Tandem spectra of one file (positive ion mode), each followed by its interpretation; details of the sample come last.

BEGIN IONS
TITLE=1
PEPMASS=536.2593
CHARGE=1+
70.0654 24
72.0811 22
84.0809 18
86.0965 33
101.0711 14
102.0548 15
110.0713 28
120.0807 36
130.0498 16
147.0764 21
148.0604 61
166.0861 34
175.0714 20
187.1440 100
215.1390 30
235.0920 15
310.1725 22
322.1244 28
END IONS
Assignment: Fragments with one fitting formula: 147.0764 C5H11N2O3+, 130.0498 C5H8NO3+, 120.0807 C8H10N+, 110.0713 C5H8N3+, 102.0548 C4H8NO2+, 101.0711 C4H9N2O+, 86.0965 C5H12N+, 84.0809 C5H10N+, 72.0811 C4H10N+, 70.0654 C4H8N+. Tentative formulas, best first: C26H38N3O9+ 0.12. RT = 32 s

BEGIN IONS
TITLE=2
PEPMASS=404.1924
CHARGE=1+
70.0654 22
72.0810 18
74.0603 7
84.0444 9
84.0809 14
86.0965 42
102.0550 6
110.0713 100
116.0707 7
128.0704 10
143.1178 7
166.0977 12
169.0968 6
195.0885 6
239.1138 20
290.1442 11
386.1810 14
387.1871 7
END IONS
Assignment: [M+H]+ of C19H25N5O5; a weak lead is CC(O)C(NC(=O)C(N)Cc1cnc[nH]1)C(=O)NC(Cc1ccccc1)C(=O)O or something close to it. Class: Polypeptides. RT = 38 s.
Structure candidates for C19H25N5O5 [M+H]+, most likely first: CC(O)C(NC(=O)C(N)Cc1cnc[nH]1)C(=O)NC(Cc1ccccc1)C(=O)O, p=61%; other, p=39%
Assigned peaks: 70.0654 C4H8N+; 72.0810 C4H10N+; 74.0603 C3H8NO+; 84.0444 C4H6NO+; 84.0809 C5H10N+; 86.0965 C5H12N+; 102.0550 C4H8NO2+; 110.0713 C5H8N3+; 116.0707 C5H10NO2+; 128.0704 C6H10NO2+; 143.1178 C7H15N2O+; 166.0977 C8H12N3O+; 169.0968 C8H13N2O2+; 195.0885 C8H11N4O2+; 239.1138 C10H15N4O3+; 386.1810 C19H24N5O4+ (loss of H2O)

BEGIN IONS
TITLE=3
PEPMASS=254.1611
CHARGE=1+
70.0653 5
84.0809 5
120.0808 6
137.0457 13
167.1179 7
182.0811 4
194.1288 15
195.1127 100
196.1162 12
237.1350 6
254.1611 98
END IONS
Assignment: [M+H]+ of C11H19N5O2; a weak lead is Verpacamide A, NC(N)=NCCCC1NC(=O)C2CCCN2C1=O or something close to it. Class: Carboxylic acids and derivatives. RT = 28 s.
Structure candidates for C11H19N5O2 [M+H]+, most likely first: Verpacamide A, NC(N)=NCCCC1NC(=O)C2CCCN2C1=O, p=57%; other, p=43%
Assigned peaks: 70.0653 C4H8N+; 84.0809 C5H10N+; 120.0808 C8H10N+; 137.0457 C5H5N4O+; 167.1179 C9H15N2O+ (loss of C2H5N3O); 194.1288 C10H16N3O+ (loss of CH4N2O); 195.1127 C10H15N2O2+ (loss of CH5N3); 237.1350 C11H17N4O2+ (loss of NH3); 254.1611 C11H20N5O2+ (precursor)

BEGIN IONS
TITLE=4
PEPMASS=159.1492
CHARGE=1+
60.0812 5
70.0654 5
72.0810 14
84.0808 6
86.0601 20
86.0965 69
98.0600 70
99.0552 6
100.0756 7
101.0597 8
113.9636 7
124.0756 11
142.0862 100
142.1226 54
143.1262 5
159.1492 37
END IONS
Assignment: Ion C8H19N2O+, likely [M+H]+ of C8H18N2O; structure open. RT = 25 s

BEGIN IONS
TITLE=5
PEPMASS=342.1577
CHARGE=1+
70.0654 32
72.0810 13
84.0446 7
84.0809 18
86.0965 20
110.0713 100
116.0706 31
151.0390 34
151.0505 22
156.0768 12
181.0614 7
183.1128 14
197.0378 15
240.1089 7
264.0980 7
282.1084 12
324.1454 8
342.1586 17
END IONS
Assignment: Best ion formula, uncertain: C17H20N5O3+. Class: Carboxylic acids and derivatives. This scan alone may not settle the call. RT = 37 s.
Assigned peaks: 70.0654 C4H8N+; 72.0810 C4H10N+; 84.0446 C4H6NO+; 84.0809 C5H10N+; 86.0965 C5H12N+; 110.0713 C5H8N3+; 116.0706 C5H10NO2+; 151.0390 C8H7O3+; 151.0505 C7H7N2O2+; 156.0768 C6H10N3O2+; 181.0614 C8H9N2O3+; 183.1128 C9H15N2O2+; 240.1089 C9H14N5O3+; 324.1454 C17H18N5O2+ (loss of H2O); 342.1586 C17H20N5O3+ (precursor)

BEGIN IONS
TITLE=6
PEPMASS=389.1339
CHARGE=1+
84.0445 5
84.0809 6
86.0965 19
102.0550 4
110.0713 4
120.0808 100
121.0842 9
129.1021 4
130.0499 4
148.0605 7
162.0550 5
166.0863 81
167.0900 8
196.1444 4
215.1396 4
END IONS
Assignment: Fragments with one fitting formula: 120.0808 C8H10N+, 86.0965 C5H12N+, 84.0809 C5H10N+. RT = 33 s

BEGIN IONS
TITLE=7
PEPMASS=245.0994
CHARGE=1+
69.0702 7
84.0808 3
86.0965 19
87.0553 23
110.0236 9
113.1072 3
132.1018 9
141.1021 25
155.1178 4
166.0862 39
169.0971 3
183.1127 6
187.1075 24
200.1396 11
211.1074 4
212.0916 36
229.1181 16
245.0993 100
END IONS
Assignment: Fragments with one fitting formula: 113.1072 C6H13N2+, 110.0236 C5H4NO2+, 87.0553 C3H7N2O+, 86.0965 C5H12N+, 84.0808 C5H10N+, 69.0702 C5H9+. RT = 37 s

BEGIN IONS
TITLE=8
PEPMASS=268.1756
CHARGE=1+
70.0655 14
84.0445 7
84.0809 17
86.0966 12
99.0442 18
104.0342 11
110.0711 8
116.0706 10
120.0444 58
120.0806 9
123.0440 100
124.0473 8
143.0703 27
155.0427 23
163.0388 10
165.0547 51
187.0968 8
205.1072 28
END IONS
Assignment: Fragments with one fitting formula: 110.0711 C5H8N3+, 86.0966 C5H12N+. RT = 37 s

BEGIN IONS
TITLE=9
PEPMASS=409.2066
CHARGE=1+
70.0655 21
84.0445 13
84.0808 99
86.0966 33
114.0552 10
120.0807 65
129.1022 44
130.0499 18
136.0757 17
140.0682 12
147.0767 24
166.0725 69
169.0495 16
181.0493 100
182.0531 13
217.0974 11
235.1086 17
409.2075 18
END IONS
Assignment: Fragments with one fitting formula: 147.0767 C5H11N2O3+, 136.0757 C8H10NO+, 130.0499 C5H8NO3+, 120.0807 C8H10N+, 114.0552 C5H8NO2+, 86.0966 C5H12N+, 84.0808 C5H10N+, 84.0445 C4H6NO+, 70.0655 C4H8N+. RT = 52 s

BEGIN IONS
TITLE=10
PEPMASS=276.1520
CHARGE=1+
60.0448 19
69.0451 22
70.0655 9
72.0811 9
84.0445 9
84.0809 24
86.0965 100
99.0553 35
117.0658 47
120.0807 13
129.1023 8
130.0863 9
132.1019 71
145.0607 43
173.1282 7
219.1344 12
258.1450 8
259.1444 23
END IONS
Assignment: Fragments with one fitting formula: 132.1019 C6H14NO2+, 120.0807 C8H10N+, 86.0965 C5H12N+, 84.0809 C5H10N+, 72.0811 C4H10N+, 70.0655 C4H8N+, 69.0451 C3H5N2+, 60.0448 C2H6NO+. RT = 39 s

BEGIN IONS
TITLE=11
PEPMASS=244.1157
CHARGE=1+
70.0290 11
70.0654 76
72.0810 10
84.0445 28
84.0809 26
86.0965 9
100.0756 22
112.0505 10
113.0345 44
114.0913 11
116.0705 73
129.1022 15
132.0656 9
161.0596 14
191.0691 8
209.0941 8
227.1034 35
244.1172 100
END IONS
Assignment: Fragments with one fitting formula: 132.0656 C5H10NO3+, 116.0705 C5H10NO2+, 114.0913 C6H12NO+, 112.0505 C4H6N3O+, 86.0965 C5H12N+, 84.0809 C5H10N+, 72.0810 C4H10N+, 70.0654 C4H8N+. RT = 22 s

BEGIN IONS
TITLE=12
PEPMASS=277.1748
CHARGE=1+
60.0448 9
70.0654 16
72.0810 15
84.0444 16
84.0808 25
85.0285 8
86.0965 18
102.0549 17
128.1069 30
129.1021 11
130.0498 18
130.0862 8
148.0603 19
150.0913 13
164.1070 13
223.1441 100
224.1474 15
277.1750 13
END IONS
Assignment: Ion C12H25N2O5+, likely [M+H]+ of C12H24N2O5; structure open. RT = 23 s.
Structure candidates for C12H24N2O5 [M+H]+, most likely first: CC(=O)NCCCCCNCC(=O)C(O)C(O)CO (in silico), p=12%; other, p=88%
Assigned peaks: 60.0448 C2H6NO+; 70.0654 C4H8N+; 72.0810 C4H10N+; 84.0444 C4H6NO+; 84.0808 C5H10N+; 85.0285 C4H5O2+; 86.0965 C5H12N+; 102.0549 C4H8NO2+; 128.1069 C7H14NO+; 129.1021 C6H13N2O+; 130.0498 C5H8NO3+; 130.0862 C6H12NO2+; 148.0603 C5H10NO4+; 150.0913 C9H12NO+; 164.1070 C10H14NO+; 223.1441 C12H19N2O2+ (loss of 3 H2O); 277.1750 C12H25N2O5+ (precursor)

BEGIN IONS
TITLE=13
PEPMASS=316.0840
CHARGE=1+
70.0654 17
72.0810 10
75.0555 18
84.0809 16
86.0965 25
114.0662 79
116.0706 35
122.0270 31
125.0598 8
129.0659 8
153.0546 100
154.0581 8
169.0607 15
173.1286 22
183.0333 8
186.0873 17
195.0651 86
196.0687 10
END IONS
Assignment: Ion C13H18NO6S+, likely [M+H]+ of C13H17NO6S; structure open. This scan alone may not settle the call. RT = 41 s.
Structure candidates for C13H17NO6S [M+H]+, most likely first: COc1cc(C(CC(=O)O)SCC(N)C(=O)O)ccc1O (in silico), p=17%; other, p=83%
Assigned peaks: 70.0654 C4H8N+; 72.0810 C4H10N+; 84.0809 C5H10N+; 86.0965 C5H12N+; 116.0706 C5H10NO2+; 122.0270 C3H8NO2S+; 125.0598 C7H9O2+; 153.0546 C8H9O3+; 195.0651 C10H11O4+

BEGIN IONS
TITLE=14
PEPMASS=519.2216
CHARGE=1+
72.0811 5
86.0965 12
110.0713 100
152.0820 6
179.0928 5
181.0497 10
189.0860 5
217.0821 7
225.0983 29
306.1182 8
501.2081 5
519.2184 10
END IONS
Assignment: Fragments with one fitting formula: 110.0713 C5H8N3+, 86.0965 C5H12N+. Tentative formulas, best first: C21H36N4O9P+ 0.37. RT = 52 s

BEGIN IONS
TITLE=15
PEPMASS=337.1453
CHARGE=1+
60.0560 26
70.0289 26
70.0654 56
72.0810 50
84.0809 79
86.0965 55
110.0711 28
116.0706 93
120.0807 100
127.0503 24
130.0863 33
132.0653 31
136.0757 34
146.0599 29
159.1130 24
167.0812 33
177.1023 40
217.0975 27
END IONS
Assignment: Fragments with one fitting formula: 136.0757 C8H10NO+, 132.0653 C5H10NO3+, 130.0863 C6H12NO2+, 127.0503 C5H7N2O2+, 120.0807 C8H10N+, 116.0706 C5H10NO2+, 110.0711 C5H8N3+, 86.0965 C5H12N+, 84.0809 C5H10N+, 72.0810 C4H10N+, 70.0654 C4H8N+, 70.0289 C3H4NO+. RT = 54 s

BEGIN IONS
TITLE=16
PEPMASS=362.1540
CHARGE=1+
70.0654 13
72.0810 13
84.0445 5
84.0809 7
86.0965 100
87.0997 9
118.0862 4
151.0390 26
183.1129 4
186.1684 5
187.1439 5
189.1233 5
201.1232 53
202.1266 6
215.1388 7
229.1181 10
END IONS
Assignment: [M+H]+ of C14H23N3O8; a weak lead is Asp-Leu-Asp, CC(C)CC(NC(=O)C(N)CC(=O)O)C(=O)NC(CC(=O)O)C(=O)O or something close to it. RT = 38 s.
Structure candidates for C14H23N3O8 [M+H]+, most likely first: Asp-Ile-Asp, CCC(C)C(NC(=O)C(N)CC(=O)O)C(=O)NC(CC(=O)O)C(=O)O, p=10%; Asp-Leu-Asp, CC(C)CC(NC(=O)C(N)CC(=O)O)C(=O)NC(CC(=O)O)C(=O)O, p=8%; CC(C)CC(NC(=O)CC(N)C(=O)O)C(=O)NC(CC(=O)O)C(=O)O (in silico), p=4%; other, p=78%
Assigned peaks: 70.0654 C4H8N+; 72.0810 C4H10N+; 84.0445 C4H6NO+; 84.0809 C5H10N+; 86.0965 C5H12N+; 118.0862 C5H12NO2+; 151.0390 C8H7O3+; 183.1129 C9H15N2O2+; 187.1439 C9H19N2O2+; 189.1233 C8H17N2O3+; 201.1232 C9H17N2O3+; 215.1388 C10H19N2O3+; 229.1181 C10H17N2O4+

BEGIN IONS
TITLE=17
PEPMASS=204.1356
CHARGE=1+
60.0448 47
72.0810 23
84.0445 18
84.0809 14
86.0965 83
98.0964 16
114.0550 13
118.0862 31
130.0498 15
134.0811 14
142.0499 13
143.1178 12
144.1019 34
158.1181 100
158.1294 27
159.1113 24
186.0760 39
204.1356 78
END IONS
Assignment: Losses from the precursor: CH2O2 to 158.1294. Fragments with one fitting formula: 158.1181 C8H16NO2+, 144.1019 C7H14NO2+, 134.0811 C5H12NO3+, 130.0498 C5H8NO3+, 118.0862 C5H12NO2+, 114.0550 C5H8NO2+, 98.0964 C6H12N+, 86.0965 C5H12N+, 84.0809 C5H10N+, 84.0445 C4H6NO+, 72.0810 C4H10N+, 60.0448 C2H6NO+. RT = 24 s

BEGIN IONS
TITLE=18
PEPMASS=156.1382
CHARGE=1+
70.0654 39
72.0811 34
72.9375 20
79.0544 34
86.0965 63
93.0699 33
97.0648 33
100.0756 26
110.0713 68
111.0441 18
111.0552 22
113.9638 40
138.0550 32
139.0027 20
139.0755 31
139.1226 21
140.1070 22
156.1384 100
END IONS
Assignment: Best ion formula, uncertain: C9H18NO+. RT = 32 s

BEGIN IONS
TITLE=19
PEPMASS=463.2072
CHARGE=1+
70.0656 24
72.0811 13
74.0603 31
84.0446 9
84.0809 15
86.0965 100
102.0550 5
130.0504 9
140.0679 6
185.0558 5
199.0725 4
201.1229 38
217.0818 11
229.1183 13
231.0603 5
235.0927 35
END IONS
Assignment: Tentative formulas, best first: C23H31N2O8+ 0.64. If right, neutral C23H30N2O8, [M+H]+. Under C23H31N2O8+: fragments: 235.0927 C8H15N2O6+, 231.0603 C8H11N2O6+, 229.1183 C10H17N2O4+, 217.0818 C8H13N2O5+, 201.1229 C9H17N2O3+, 185.0558 C7H9N2O4+, 130.0504 C5H8NO3+, 102.0550 C4H8NO2+, 86.0965 C5H12N+, 84.0809 C5H10N+, 84.0446 C4H6NO+, 74.0603 C3H8NO+, 72.0811 C4H10N+, 70.0656 C4H8N+. RT = 49 s

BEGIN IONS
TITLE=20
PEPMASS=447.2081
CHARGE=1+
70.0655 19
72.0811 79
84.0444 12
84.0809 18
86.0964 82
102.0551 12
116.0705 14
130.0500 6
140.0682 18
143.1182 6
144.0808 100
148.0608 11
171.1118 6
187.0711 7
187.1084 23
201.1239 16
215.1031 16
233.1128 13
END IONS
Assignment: Fragments with one fitting formula: 144.0808 C10H10N+, 143.1182 C7H15N2O+, 130.0500 C5H8NO3+, 116.0705 C5H10NO2+, 102.0551 C4H8NO2+, 86.0964 C5H12N+, 84.0809 C5H10N+, 84.0444 C4H6NO+, 72.0811 C4H10N+, 70.0655 C4H8N+. Tentative formulas, best first: C18H31N4O9+ 0.30. RT = 54 s

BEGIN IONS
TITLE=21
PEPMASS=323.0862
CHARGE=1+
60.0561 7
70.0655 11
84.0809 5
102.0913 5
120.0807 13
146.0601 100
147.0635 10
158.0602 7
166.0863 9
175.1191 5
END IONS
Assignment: Best ion formula, uncertain: C14H15N2O7+. This ion alone may not settle the call. RT = 33 s.
Assigned peaks: 70.0655 C4H8N+; 84.0809 C5H10N+; 120.0807 C8H10N+; 146.0601 C9H8NO+; 158.0602 C10H8NO+; 166.0863 C9H12NO2+

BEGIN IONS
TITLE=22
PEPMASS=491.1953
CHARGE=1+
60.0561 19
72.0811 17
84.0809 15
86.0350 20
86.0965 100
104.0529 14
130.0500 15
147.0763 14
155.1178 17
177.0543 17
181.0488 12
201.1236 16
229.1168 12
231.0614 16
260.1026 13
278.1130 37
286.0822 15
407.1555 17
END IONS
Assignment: Best ion formula, uncertain: C19H31N4O11+. RT = 44 s.
Structure candidates for C19H30N4O11 [M+H]+, most likely first: CC(C)CC(NC(=O)C(CC(=O)O)NC(=O)C(N)CC(=O)O)C(=O)NC(CCC(=O)O)C(=O)O (in silico), p=14%; other, p=86%
Assigned peaks: 72.0811 C4H10N+; 84.0809 C5H10N+; 86.0965 C5H12N+; 130.0500 C5H8NO3+; 147.0763 C5H11N2O3+; 155.1178 C8H15N2O+; 177.0543 C10H9O3+; 181.0488 C9H9O4+; 201.1236 C9H17N2O3+; 231.0614 C8H11N2O6+; 260.1026 C13H14N3O3+; 278.1130 C13H16N3O4+; 286.0822 C16H14O5+•

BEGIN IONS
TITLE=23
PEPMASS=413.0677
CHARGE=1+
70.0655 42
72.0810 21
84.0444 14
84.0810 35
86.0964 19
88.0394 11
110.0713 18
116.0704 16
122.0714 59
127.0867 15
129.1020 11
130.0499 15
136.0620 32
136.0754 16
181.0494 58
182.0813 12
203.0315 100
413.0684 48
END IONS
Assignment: Fragments with one fitting formula: 130.0499 C5H8NO3+, 127.0867 C6H11N2O+, 116.0704 C5H10NO2+, 110.0713 C5H8N3+, 88.0394 C3H6NO2+, 86.0964 C5H12N+, 84.0810 C5H10N+, 84.0444 C4H6NO+, 72.0810 C4H10N+, 70.0655 C4H8N+. RT = 43 s

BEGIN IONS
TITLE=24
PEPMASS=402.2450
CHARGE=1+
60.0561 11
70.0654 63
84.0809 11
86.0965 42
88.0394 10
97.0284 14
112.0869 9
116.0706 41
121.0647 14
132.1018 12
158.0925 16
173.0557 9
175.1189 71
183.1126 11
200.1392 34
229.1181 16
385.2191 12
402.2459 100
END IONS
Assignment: Ion C16H32N7O5+, likely [M+H]+ of C16H31N7O5; structure open. Class: Polypeptides. This scan alone may not settle the call. RT = 23 s.
Structure candidates for C16H31N7O5 [M+H]+, most likely first: Asn-Leu-Arg, CC(C)CC(NC(=O)C(N)CC(N)=O)C(=O)NC(CCCN=C(N)N)C(=O)O, p=8%; asparagylisoleucylarginine, CCC(C)C(NC(=O)C(N)CC(N)=O)C(=O)NC(CCCN=C(N)N)C(=O)O, p=5%; other, p=87%
Assigned peaks: 70.0654 C4H8N+; 84.0809 C5H10N+; 86.0965 C5H12N+; 88.0394 C3H6NO2+; 97.0284 C5H5O2+; 112.0869 C5H10N3+; 116.0706 C5H10NO2+; 121.0647 C8H9O+; 132.1018 C6H14NO2+; 158.0925 C6H12N3O2+; 173.0557 C6H9N2O4+; 175.1189 C6H15N4O2+; 183.1126 C9H15N2O2+; 200.1392 C9H18N3O2+; 229.1181 C10H17N2O4+; 385.2191 C16H29N6O5+ (loss of NH3); 402.2459 C16H32N7O5+ (precursor)

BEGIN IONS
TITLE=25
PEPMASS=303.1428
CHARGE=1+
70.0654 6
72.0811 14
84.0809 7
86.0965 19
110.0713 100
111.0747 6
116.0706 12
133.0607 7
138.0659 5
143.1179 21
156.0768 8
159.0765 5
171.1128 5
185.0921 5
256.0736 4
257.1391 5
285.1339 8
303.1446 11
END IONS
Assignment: Fragments with one fitting formula: 159.0765 C6H11N2O3+, 143.1179 C7H15N2O+, 138.0659 C6H8N3O+, 116.0706 C5H10NO2+, 110.0713 C5H8N3+, 86.0965 C5H12N+, 84.0809 C5H10N+, 72.0811 C4H10N+, 70.0654 C4H8N+. RT = 27 s

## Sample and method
Organism or sample type: Mus musculus
Acquired on: Q Exactive
Study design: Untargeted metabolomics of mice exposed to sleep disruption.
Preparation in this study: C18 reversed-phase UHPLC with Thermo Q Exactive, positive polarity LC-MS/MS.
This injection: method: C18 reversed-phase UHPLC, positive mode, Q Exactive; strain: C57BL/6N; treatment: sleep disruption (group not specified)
Project: ONR MouseStudy
Repository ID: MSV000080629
